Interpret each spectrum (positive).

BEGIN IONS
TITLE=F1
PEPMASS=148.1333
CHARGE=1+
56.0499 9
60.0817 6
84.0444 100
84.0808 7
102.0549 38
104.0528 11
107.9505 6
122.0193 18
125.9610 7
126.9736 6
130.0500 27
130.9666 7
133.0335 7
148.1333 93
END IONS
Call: Ion formula probably C7H18NO2+. The call may need more than this one scan. Much of the strong signal is not assigned to this ion. Retention 0.8 min.

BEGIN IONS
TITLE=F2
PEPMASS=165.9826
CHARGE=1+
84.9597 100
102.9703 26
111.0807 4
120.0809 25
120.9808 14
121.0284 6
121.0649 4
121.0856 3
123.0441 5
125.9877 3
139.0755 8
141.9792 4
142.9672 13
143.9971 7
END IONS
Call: Likely inorganic or metal-containing ion. Retention 1.7 min.

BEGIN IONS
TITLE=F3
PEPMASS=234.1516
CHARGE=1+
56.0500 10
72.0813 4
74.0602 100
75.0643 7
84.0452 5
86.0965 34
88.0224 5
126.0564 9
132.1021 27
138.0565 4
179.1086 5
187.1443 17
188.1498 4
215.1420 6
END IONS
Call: Ion C10H21N2O4+, likely [M+H]+ of C10H20N2O4; structure open. What was isolated is the M+1 isotope of that ion. Retention 0.7 min.

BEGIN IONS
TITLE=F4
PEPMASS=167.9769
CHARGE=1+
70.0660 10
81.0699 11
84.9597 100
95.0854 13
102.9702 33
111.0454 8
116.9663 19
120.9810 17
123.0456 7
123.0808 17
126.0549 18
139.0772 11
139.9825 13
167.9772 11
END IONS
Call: Mass differences fit CO to 139.9825. Retention 1.6 min.

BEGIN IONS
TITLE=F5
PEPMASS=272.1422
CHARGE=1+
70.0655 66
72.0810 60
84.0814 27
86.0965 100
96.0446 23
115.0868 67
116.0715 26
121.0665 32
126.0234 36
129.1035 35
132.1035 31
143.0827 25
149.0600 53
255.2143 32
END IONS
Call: Small ions: 116.0715 C5H10NO2+, 115.0868 C5H11N2O+, 86.0965 C5H12N+, 84.0814 C5H10N+, 72.0810 C4H10N+, 70.0655 C4H8N+. Candidate ion formulas, none certain: C12H22N3O2S+ 0.13. Retention 1.1 min.

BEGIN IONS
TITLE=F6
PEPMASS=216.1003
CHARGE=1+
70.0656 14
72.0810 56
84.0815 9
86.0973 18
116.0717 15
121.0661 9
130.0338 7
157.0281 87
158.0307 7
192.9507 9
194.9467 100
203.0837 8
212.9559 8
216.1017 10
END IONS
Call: The ion is C11H15NNaO2+. Another ion of the same compound would help confirm this. Much of the strong signal is not assigned to this ion. Retention 1.0 min.

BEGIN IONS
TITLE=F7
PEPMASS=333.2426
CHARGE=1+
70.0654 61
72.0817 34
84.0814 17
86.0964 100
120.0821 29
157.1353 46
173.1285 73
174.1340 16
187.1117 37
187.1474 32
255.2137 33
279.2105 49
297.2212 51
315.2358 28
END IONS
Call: Mass differences fit 2 H2O to 297.2212, 3 H2O to 279.2105. Small ions: 86.0964 C5H12N+, 84.0814 C5H10N+, 72.0817 C4H10N+, 70.0654 C4H8N+. Retention 1.8 min.

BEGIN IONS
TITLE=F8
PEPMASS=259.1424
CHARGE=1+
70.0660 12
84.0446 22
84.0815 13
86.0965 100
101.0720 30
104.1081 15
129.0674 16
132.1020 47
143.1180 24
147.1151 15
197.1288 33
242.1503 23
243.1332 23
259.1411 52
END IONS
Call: Small ions: 86.0965 C5H12N+, 84.0815 C5H10N+, 84.0446 C4H6NO+, 70.0660 C4H8N+. Retention 0.8 min.

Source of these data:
Organism: Mus musculus
Mass spectrometer: Q-Exactive
Study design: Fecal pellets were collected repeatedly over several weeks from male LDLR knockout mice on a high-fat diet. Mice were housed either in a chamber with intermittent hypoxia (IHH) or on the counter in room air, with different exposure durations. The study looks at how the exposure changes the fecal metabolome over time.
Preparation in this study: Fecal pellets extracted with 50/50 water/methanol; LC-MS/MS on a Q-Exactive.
Sample: medium: high-fat diet; setting: In chamber; latitude and longitude as deposited: 32.84 N, 117.26 W; dose: 8 weeks; time: collection 7; extract: 50/50 water/methanol; cage: 2; treatment: intermittent hypoxia (IHH); genotype: LDLR knockout; material: feces
Title: Mouse Fecal Metabolites
